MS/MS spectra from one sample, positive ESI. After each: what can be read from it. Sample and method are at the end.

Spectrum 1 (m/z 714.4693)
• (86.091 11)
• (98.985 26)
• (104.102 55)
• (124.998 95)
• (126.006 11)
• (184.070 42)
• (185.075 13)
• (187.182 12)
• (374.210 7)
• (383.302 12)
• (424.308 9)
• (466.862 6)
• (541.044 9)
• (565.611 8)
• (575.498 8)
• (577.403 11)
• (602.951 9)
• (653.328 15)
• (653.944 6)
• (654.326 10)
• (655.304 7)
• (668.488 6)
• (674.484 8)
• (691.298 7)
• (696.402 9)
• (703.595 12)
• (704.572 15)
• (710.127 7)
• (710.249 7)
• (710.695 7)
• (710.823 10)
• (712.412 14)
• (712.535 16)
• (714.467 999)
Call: Ion C38H69NO9P+, likely [M]+ of C38H69NO9P; structure open. tR 1339 s.

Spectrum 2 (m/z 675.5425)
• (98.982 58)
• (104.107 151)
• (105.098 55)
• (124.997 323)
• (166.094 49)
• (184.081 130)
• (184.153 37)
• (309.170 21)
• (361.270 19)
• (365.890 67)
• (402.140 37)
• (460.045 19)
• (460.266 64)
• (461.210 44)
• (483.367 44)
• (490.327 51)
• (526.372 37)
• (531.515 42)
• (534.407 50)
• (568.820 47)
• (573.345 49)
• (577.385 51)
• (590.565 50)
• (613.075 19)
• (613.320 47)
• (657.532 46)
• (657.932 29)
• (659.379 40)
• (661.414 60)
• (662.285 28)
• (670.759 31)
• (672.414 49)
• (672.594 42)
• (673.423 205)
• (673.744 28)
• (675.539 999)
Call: Ion C37H76N2O6P+, likely [M+H]+ of C37H75N2O6P; structure open. tR 1447 s.

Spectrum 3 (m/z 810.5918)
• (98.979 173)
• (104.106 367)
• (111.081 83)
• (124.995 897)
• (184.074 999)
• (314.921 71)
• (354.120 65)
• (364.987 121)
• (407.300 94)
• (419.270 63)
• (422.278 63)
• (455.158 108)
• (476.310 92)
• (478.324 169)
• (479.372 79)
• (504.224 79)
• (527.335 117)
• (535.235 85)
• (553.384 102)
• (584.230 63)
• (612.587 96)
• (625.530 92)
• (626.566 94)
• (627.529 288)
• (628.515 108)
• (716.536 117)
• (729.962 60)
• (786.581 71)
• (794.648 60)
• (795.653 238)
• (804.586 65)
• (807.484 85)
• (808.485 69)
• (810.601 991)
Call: Ion C46H85NO8P+, likely [M+H]+ of C46H84NO8P; structure open. Estimated probability 0.74. tR 1355 s.
Peak formulas, by exact mass: 104.106: C5H14NO+; 111.081: C7H11O+; 476.310: C24H47NO6P+; 478.324: C24H49NO6P+; 479.372: C29H51O5+; 553.384: C28H58O8P+; 716.536: C43H75NO5P+ loss of C3H10O3; 810.601: precursor

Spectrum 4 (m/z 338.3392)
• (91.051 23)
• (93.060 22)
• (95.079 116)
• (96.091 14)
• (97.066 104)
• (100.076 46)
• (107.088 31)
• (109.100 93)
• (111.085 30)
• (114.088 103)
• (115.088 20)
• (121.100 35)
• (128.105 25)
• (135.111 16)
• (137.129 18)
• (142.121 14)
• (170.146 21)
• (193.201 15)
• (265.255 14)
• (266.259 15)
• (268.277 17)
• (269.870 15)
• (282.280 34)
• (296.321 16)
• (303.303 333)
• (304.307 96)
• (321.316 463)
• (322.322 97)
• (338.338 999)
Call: Tentative composition C22H44NO+. Estimated probability 0.85. tR 1371 s.
Peak formulas, by exact mass: 100.076: C5H10NO+; 109.100: C8H13+; 121.100: C9H13+; 128.105: C7H14NO+; 282.280: C18H36NO+ loss of C4H8; 303.303: C22H39+ loss of H2O + NH3; 321.316: C22H41O+ loss of NH3; 338.338: precursor

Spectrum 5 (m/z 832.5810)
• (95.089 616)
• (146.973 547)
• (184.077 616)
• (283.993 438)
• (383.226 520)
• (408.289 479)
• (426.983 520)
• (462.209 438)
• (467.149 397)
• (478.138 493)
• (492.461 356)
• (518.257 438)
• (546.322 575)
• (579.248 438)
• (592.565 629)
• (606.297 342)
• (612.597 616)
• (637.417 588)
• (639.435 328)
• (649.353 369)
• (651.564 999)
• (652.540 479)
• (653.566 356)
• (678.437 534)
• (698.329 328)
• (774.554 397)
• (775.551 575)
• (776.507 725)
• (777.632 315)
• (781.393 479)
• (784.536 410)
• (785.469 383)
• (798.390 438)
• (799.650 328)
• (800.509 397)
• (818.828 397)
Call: Ion formula C46H84NNaO8P+; adduct and structure open. This ion alone may not settle the call. tR 1323 s.

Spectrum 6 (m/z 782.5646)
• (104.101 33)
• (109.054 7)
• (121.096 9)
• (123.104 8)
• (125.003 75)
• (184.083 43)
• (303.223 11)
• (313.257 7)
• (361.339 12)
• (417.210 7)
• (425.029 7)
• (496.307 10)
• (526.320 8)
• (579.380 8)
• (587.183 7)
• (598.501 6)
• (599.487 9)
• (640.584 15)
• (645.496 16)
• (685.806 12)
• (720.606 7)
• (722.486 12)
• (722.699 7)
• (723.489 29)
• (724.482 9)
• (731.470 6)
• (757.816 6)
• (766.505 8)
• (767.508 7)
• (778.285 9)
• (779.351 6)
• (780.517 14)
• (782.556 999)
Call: A weak lead: PC 34:1, C42H82NO8P, [M+Na]+. Estimated probability 0.57. tR 1423 s.
Peak formulas, by exact mass: 526.320: C26H50NNaO6P+; 723.489: C39H73NaO8P+ loss of C3H9N; 724.482: C38H72NNaO8P+ loss of C4H10; 782.556: precursor

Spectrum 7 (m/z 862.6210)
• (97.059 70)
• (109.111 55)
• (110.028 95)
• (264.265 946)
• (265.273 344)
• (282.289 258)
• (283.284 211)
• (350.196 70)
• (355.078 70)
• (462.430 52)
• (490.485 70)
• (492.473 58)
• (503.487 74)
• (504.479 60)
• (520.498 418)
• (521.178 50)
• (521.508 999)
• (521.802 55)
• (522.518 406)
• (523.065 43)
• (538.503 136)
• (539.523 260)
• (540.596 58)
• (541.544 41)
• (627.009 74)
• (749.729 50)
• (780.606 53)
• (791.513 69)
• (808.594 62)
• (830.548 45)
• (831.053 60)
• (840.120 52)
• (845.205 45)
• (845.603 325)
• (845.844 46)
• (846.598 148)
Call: Tentative composition C46H88NO13+. Estimated probability 0.74. tR 1442 s.
Peak formulas, by exact mass: 264.265: C18H34N+; 350.196: C19H28NO5+; 462.430: C30H56NO2+; 492.473: C32H62NO2+; 504.479: C33H62NO2+; 522.518: C34H68NO2+; 808.594: C46H82NO10+ loss of 3 H2O; 845.603: C46H85O13+ loss of NH3; 846.598: C45H84NO13+ loss of CH4

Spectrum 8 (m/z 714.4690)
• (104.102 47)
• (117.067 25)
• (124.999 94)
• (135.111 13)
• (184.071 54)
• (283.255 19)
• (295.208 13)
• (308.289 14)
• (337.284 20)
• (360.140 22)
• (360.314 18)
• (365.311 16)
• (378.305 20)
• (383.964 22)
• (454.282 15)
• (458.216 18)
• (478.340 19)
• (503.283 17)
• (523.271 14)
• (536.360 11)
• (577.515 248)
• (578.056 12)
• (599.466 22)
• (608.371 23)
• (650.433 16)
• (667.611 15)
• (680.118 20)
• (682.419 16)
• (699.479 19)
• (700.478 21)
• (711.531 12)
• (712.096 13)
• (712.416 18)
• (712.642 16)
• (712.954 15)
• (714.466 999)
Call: A weak lead: PS 32:2, C38H70NO10P, [M+H-H2O]+. Estimated probability 0.63. tR 1370 s.
Peak formulas, by exact mass: 124.999: C2H6O4P+; 184.071: C5H15NO4P+; 295.208: C14H31O6+; 577.515: C37H69O4+ loss of CNO5P; 650.433: C33H65NO9P+ loss of C5H4; 714.466: precursor

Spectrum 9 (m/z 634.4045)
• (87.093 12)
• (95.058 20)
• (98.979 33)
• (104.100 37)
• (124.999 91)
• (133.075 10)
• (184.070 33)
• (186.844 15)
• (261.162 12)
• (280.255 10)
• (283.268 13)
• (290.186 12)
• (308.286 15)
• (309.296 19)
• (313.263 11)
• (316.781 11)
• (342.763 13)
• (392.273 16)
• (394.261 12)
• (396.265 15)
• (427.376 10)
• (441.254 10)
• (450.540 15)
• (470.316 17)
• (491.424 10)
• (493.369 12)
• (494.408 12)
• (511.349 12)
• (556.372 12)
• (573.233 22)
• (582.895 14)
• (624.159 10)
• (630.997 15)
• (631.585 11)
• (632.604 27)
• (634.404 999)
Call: Tentative composition C32H61NO9P+. This scan alone may not settle the call. tR 1343 s.

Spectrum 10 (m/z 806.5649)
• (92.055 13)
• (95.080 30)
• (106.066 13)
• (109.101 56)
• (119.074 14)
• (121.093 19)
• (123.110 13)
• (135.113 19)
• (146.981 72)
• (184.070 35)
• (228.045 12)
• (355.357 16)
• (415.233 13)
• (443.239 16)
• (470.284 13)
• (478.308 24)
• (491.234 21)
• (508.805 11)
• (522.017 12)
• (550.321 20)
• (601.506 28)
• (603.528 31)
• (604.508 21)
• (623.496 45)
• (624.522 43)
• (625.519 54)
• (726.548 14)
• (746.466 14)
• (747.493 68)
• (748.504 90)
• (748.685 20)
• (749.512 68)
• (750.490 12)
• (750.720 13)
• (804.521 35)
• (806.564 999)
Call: Tentative composition C44H82NNaO8P+. Likely class: Glycerophospholipids. Estimated probability 0.57. tR 1327 s.
Peak formulas, by exact mass: 106.066: C7H8N+; 109.101: C8H13+; 146.981: C2H5NaO4P+; 355.357: C23H47O2+; 550.321: C28H50NNaO6P+; 747.493: C41H73NaO8P+ loss of C3H9N; 749.512: C41H75NaO8P+ loss of C3H7N; 806.564: precursor

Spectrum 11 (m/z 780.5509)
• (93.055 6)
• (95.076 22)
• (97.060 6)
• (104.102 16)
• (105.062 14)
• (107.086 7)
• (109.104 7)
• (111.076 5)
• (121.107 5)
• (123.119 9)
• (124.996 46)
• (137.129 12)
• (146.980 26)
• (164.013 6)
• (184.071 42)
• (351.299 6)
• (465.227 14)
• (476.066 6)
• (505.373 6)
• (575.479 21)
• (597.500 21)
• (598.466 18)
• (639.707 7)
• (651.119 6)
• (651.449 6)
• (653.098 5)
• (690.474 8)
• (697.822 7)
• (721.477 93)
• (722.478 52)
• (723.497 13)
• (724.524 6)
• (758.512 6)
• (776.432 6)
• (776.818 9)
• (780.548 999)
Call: Ion C44H79NO8P+, likely [M+H]+ of C44H78NO8P; structure open. Likely class: Glycerophospholipids. Estimated probability 0.90. tR 1426 s.
Peak formulas, by exact mass: 93.055: C3H9O3+; 107.086: C8H11+; 351.299: C19H44O3P+; 575.479: C33H68O5P+; 651.449: C41H64O4P+ loss of C3H15NO4; 721.477: C41H70O8P+ loss of C3H9N; 722.478: C40H69NO8P+ loss of C4H10; 723.497: C41H72O8P+ loss of C3H7N; 724.524: C41H75NO7P+ loss of C3H4O; 780.548: precursor

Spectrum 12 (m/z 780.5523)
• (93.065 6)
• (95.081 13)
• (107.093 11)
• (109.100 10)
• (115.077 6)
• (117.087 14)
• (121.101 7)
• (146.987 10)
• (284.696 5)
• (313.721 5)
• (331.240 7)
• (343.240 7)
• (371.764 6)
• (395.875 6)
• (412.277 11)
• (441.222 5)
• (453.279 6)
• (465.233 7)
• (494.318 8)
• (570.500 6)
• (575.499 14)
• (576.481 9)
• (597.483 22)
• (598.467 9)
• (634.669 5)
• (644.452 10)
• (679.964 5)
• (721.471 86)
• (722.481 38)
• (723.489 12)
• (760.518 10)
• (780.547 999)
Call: A weak lead: PC 34:2, C42H80NO8P, [M+Na]+. Estimated probability 0.57. tR 1462 s.
Peak formulas, by exact mass: 121.101: C9H13+; 465.233: C23H39NaO6P+; 721.471: C39H71NaO8P+ loss of C3H9N; 723.489: C39H73NaO8P+ loss of C3H7N; 780.547: precursor

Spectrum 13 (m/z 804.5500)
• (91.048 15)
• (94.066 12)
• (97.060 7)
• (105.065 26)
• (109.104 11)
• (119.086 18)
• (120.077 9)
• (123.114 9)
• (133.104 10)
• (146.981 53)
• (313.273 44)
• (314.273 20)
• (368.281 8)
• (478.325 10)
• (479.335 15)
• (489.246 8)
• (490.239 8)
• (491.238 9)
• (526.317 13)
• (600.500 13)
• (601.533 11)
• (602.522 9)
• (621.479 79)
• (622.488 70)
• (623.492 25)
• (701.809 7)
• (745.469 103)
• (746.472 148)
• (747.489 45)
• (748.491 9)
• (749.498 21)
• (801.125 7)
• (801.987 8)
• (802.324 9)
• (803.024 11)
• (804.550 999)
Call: Ion C44H80NNaO8P+, likely [M+Na]+ of C44H80NO8P; structure open. Estimated probability 0.74. tR 1333 s.
Peak formulas, by exact mass: 94.066: C6H8N+; 119.086: C9H11+; 120.077: C6H11NNa+; 146.981: C2H5NaO4P+; 313.273: C19H37O3+; 745.469: C41H71NaO8P+ loss of C3H9N; 746.472: C40H70NNaO8P+ loss of C4H10; 747.489: C41H73NaO8P+ loss of C3H7N; 804.550: precursor

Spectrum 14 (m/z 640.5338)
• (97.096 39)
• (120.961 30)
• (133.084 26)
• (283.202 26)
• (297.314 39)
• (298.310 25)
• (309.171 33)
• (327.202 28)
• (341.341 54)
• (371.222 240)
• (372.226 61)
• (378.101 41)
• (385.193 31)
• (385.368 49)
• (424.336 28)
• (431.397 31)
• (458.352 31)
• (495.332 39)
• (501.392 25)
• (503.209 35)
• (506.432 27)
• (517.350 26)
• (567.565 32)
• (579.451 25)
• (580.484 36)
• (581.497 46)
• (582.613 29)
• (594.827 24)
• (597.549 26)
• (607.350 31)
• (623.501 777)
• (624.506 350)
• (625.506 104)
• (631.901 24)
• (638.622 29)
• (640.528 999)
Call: Ranked ion formulas (unconfirmed): C41H70NO4+ 0.09. tR 1391 s.

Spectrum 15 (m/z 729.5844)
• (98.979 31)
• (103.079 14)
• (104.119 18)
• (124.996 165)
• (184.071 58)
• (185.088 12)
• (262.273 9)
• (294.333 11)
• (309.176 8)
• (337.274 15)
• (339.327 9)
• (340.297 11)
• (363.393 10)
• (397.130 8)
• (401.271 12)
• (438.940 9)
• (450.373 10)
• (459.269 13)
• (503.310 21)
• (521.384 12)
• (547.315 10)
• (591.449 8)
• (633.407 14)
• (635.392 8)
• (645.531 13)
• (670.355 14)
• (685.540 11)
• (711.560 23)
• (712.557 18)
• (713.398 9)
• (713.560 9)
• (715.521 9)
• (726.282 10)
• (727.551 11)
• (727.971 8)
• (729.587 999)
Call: Tentative composition C41H82N2O6P+. Estimated probability 0.57. tR 1430 s.
Peak formulas, by exact mass: 124.996: C4HN2O3+; 184.071: C5H15NO4P+; 339.327: C22H43O2+; 340.297: C24H38N+; 591.449: C31H64N2O6P+ loss of C10H18; 712.557: C41H79NO6P+ loss of NH3; 713.560: C40H78N2O6P+ loss of CH4; 729.587: precursor

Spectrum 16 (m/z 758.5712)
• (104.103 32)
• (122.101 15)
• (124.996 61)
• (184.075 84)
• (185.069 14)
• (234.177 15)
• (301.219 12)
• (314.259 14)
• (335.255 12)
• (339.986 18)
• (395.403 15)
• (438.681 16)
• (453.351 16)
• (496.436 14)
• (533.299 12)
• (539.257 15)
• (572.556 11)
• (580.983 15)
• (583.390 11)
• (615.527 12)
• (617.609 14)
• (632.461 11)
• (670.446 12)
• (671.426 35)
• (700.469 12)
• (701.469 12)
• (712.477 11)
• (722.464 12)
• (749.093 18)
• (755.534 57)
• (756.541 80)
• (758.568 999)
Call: A weak lead: PC 34:2, C42H80NO8P, [M+H]+. tR 1400 s.

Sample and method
Sample origin: Homo sapiens
Instrument: micrOTOF-Q II
Preparation in this study: Venous blood extracted with acetonitrile-methanol (1:1); reverse phase C18 LC, electrospray positive mode on a micrOTOF-Q II.
Extract: acetonitrile-methanol (1:1)
Method: reverse phase C18, ESI positive, micrOTOF-Q II
Material: blood
Clinical group: COVID-19 (SARS-CoV-2), hospitalized
Title: Randomized clinical trial for the treatment of moderate to severe cases of the disease caused by the new coronavirus-2019 with chloroquine and placebo versus chloroquine and colchicine
Accession: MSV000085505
